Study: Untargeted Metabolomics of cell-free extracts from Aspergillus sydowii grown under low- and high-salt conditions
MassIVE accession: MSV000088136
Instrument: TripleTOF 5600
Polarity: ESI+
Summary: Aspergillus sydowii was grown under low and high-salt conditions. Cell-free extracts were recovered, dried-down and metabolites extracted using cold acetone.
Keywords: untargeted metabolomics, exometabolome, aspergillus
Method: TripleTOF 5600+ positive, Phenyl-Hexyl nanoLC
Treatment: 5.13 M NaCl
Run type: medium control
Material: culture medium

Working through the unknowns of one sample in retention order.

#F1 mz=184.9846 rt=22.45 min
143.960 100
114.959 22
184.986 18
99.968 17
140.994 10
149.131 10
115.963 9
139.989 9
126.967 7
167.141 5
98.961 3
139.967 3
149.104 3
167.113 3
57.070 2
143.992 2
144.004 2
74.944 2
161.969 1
Likely inorganic or metal-containing ion.

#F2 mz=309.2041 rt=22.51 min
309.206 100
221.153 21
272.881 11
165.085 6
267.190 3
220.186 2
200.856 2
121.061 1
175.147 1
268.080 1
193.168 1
Tentatively 2,2,4-Trimethyl-1,3-pentadienol diisobutyrate, CC(C)C(=O)OCC(C)(C)C(OC(=O)C(C)C)C(C)C (C16H30O4, [M+Na]+).

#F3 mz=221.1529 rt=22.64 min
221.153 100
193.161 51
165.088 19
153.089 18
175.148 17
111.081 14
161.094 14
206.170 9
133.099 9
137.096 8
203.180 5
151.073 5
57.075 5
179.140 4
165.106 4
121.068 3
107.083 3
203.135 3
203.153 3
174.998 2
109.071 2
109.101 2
Ion formula probably C14H21O2+. This scan alone may not settle the call.

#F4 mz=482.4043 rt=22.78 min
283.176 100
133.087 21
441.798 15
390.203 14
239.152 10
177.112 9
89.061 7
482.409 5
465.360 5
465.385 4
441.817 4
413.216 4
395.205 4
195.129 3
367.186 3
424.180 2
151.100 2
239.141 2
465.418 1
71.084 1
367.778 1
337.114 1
C25H56NO7+; most likely C25H52O7 as [M+NH4]+. No structure assigned. This scan alone may not settle the call.
Chance of each structure for C25H52O7 [M+NH4]+: CCCCCCCCCCCCCOCCOCCOCCOCCOCCOCCO: 0.18; CCCCCCCCCCCC(C)OCCOCCOCCOCCOCCOCCO (in silico): 0.06; none of these: 0.76
Peak assignments: 283.176 C12H27O7+ (C13H29N lost); 482.409 precursor

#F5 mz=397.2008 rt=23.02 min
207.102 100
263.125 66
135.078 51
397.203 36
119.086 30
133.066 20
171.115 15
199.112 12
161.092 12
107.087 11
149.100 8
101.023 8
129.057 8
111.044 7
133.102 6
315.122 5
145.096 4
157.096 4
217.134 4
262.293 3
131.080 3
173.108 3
Fragments with one fitting formula: 161.092 C6H13N2O3+, 133.102 C10H13+, 119.086 C9H11+, 107.087 C8H11+.

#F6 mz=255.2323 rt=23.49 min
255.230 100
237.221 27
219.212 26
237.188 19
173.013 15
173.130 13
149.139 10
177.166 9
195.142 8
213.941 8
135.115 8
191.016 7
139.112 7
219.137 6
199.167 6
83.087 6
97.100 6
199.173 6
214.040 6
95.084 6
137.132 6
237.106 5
Precursor loses 2 H2O to 219.212. Fragments with one fitting formula: 97.100 C7H13+, 83.087 C6H11+.

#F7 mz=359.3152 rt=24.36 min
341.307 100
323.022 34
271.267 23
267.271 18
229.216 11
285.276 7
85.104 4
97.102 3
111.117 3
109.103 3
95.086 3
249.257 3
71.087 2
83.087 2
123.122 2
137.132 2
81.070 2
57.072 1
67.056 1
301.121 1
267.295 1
Probably MG 18:0, C21H42O4, as [M+H]+.
Peak assignments: 229.216 C14H29O2+ (C7H14O2 lost); 267.271 C18H35O+ (C3H8O3 lost); 341.307 C21H41O3+ (H2O lost)

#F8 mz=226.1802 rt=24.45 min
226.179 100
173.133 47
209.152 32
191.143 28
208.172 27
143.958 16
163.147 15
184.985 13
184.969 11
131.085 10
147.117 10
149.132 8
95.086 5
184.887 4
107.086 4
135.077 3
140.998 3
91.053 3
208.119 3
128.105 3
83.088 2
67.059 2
The ion is C13H24NO2+. This scan alone may not settle the call.
